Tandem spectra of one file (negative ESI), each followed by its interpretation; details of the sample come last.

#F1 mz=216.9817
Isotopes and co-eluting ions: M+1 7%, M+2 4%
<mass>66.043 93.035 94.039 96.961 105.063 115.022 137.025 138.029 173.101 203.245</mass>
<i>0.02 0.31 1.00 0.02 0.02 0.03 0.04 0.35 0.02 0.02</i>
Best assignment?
Best ion formula, uncertain: C7H5O6S-. Much of the strong signal is not assigned to this ion. Observed at 3.8 min. Energy setting: 53.

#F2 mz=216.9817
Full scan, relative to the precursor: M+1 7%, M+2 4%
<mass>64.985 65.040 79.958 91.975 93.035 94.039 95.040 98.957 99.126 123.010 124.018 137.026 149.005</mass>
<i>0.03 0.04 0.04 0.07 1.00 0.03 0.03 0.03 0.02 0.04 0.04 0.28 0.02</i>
<assignment>"" "" "" "" "C6H5O-" "" "" "" "" "" "" "C7H5O3- (loss of SO3)" ""</assignment>
Annotation?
Best ion formula, uncertain: C7H5O6S-. Class: Organic sulfuric acids and derivatives. Observed at 3.8 min. Energy setting: 53.
Possible structures for C7H6O6S [M-H]- (probability): 4-Hydroxybenzoic acid sulfate, O=C(O)c1ccc(OS(=O)(=O)O)cc1 (0.11); 3-Hydroxybenzoic acid sulfate, O=C(O)c1cccc(OS(=O)(=O)O)c1 (0.10); other (0.79)

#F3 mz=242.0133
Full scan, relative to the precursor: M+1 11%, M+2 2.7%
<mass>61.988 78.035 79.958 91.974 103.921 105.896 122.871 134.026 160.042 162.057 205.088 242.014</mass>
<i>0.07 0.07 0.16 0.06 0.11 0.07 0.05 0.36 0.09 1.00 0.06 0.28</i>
<assignment>"" "C5H4N-" "" "" "" "" "" "C7H4NO2-" "C9H6NO2- (loss of H2O3S)" "C9H8NO2- (loss of SO3)" "" "C9H8NO5S- precursor"</assignment>
Best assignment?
C9H8NO5S-; most likely C9H9NO5S as [M-H]-. No structure assigned. Observed at 3.9 min. Energy setting: 53.
Possible structures for C9H9NO5S [M-H]- (probability): C=CC(=O)Nc1ccc(OS(=O)(=O)O)cc1 (in silico) (0.15); O=C1CCc2cc(OS(=O)(=O)O)ccc2N1 (in silico) (0.05); other (0.80)

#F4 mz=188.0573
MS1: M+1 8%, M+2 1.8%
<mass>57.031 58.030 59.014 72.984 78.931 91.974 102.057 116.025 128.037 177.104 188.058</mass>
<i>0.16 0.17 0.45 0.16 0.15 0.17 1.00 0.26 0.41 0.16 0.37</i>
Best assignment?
Precursor loses C2H4O2 to 128.037, C3H2O3 to 102.057. Observed at 4.1 min. Energy setting: 53.

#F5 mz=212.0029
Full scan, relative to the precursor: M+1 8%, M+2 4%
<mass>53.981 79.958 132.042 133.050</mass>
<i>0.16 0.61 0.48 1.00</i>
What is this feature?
C8H6NO4S-; most likely C8H7NO4S as [M-H]-. No structure assigned. Much of the strong signal is not assigned to this ion. Observed at 4.2 min. Energy setting: 53.

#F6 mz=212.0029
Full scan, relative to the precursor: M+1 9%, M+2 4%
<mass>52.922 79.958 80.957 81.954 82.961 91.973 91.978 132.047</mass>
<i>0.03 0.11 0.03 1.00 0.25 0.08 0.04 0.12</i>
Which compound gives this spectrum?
Reads as inorganic or metal-containing ion. Observed at 4.5 min. Energy setting: 53.

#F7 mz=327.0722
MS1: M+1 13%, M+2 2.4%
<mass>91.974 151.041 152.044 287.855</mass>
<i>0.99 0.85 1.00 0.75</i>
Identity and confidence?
Best ion formula, uncertain: C14H15O9-. This scan alone may not settle the call. Observed at 4.5 min. Energy setting: 53.

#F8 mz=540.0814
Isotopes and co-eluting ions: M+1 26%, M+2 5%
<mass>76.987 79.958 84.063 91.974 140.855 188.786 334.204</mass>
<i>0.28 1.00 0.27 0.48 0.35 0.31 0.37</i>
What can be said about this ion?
Reads as inorganic or metal-containing ion. Observed at 4.5 min. Energy setting: 53.

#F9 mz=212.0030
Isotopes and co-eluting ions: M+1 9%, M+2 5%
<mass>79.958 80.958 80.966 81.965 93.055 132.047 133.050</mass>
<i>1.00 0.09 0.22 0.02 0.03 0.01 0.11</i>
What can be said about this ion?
Reads as inorganic or metal-containing ion. Observed at 4.6 min. Energy setting: 53.

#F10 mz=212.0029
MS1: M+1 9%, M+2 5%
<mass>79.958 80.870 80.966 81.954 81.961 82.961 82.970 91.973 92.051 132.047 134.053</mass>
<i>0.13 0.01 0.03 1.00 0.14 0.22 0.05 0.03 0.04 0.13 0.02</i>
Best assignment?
Reads as inorganic or metal-containing ion. Observed at 4.6 min. Energy setting: 53.

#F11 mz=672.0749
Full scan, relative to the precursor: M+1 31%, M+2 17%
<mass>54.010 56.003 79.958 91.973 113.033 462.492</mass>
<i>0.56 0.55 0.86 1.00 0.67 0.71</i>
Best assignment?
Reads as inorganic or metal-containing ion. This scan alone may not settle the call. Observed at 4.6 min. Energy setting: 53.

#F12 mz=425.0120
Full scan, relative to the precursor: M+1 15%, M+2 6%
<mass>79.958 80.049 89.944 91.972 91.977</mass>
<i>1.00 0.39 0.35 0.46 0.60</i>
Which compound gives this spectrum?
Reads as inorganic or metal-containing ion. Observed at 4.6 min. Energy setting: 53.

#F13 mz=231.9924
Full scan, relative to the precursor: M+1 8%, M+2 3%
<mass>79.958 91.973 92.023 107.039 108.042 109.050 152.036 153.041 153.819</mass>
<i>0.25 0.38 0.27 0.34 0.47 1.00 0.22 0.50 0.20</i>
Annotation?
Ion formula C7H6NO6S-; adduct and structure open. This scan alone may not settle the call. Much of the strong signal is not assigned to this ion. Observed at 4.7 min. Energy setting: 53.

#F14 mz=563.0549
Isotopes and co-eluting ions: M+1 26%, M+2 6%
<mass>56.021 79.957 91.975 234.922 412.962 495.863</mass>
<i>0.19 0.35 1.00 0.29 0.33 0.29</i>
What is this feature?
Reads as inorganic or metal-containing ion. Observed at 4.7 min. Energy setting: 53.

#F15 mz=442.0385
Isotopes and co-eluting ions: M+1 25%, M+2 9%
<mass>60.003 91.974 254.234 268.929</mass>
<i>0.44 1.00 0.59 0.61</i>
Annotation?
Reads as inorganic or metal-containing ion. This scan alone may not settle the call. Observed at 4.7 min. Energy setting: 53.

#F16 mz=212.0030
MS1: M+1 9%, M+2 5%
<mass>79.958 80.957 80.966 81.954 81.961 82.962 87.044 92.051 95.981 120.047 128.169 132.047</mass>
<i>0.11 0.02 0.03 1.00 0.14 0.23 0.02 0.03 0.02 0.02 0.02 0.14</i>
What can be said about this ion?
Reads as inorganic or metal-containing ion. Observed at 4.8 min. Energy setting: 53.

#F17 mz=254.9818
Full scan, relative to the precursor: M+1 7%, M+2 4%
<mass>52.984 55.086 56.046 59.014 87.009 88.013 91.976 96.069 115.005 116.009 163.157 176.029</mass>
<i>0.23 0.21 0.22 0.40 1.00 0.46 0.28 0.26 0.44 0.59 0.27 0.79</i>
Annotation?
Best ion formula, uncertain: C6H7O9S-. Much of the strong signal is not assigned to this ion. Observed at 4.8 min. Energy setting: 53.

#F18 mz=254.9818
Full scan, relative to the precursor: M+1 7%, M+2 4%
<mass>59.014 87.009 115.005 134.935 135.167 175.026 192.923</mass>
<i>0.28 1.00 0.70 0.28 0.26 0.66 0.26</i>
<assignment>"C2H3O2-" "C3H3O3-" "" "" "" "C6H7O6- (loss of SO3)" ""</assignment>
What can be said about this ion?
C6H7O9S-; most likely C6H8O9S as [M-H]-. No structure assigned. This scan alone may not settle the call. Observed at 4.8 min. Energy setting: 53.
Possible structures for C6H8O9S [M-H]- (probability): ascorbic acid 2-sulfate, O=C1OC(C(O)CO)C(O)=C1OS(=O)(=O)O (0.27); Ascorbic acid 3-sulfate, O=C1OC(C(O)CO)C(OS(=O)(=O)O)=C1O (0.18); other (0.55)

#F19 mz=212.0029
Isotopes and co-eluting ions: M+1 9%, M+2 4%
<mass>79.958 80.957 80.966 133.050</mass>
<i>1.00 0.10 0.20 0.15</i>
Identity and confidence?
Reads as inorganic or metal-containing ion. Observed at 4.9 min. Energy setting: 53.

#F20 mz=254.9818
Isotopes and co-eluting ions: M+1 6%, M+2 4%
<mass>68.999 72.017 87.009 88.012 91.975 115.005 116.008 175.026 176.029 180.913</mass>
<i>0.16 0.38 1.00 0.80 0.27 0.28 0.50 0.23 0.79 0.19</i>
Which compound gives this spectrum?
Best ion formula, uncertain: C6H7O9S-. Much of the strong signal is not assigned to this ion. Observed at 5.3 min. Energy setting: 53.

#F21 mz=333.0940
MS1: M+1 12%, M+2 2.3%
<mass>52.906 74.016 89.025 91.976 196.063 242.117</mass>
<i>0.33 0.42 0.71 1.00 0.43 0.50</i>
<assignment>"" "" "C3H5O3-" "" "C9H10NO4-" ""</assignment>
Best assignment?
C12H17N2O9-; most likely C12H18N2O9 as [M-H]-. No structure assigned. This scan alone may not settle the call. Observed at 5.5 min. Energy setting: 53.

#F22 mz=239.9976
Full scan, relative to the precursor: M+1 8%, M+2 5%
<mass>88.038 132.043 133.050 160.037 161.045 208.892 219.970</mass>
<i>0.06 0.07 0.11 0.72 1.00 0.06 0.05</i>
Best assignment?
Best ion formula, uncertain: C9H6NO5S-. This scan alone may not settle the call. Much of the strong signal is not assigned to this ion. Observed at 5.6 min. Energy setting: 53.

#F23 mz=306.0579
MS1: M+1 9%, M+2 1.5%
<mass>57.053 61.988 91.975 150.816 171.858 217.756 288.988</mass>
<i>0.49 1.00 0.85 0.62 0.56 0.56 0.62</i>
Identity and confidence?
Reads as inorganic or metal-containing ion. Observed at 5.6 min. Energy setting: 53.

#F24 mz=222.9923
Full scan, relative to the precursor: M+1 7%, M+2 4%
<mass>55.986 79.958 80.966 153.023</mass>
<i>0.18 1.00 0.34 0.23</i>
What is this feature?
Reads as inorganic or metal-containing ion. Observed at 5.6 min. Energy setting: 53.

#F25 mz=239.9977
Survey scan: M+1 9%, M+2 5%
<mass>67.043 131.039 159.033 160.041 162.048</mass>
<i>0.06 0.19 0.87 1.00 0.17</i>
<assignment>"" "" "C9H5NO2-•" "C9H6NO2- (loss of SO3)" ""</assignment>
What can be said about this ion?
Best ion formula, uncertain: C9H6NO5S-. Observed at 5.6 min. Energy setting: 53.

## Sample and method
Species: Rattus norvegicus
MS platform: Thermo Q Exactive Orbitrap
Run details: treatment: fluoxetine; time: 3 weeks treatment; dose: 15 mg/kg/day; health: chronic social isolation (depression model); material: serum; group: Chronic social isolation
Dataset: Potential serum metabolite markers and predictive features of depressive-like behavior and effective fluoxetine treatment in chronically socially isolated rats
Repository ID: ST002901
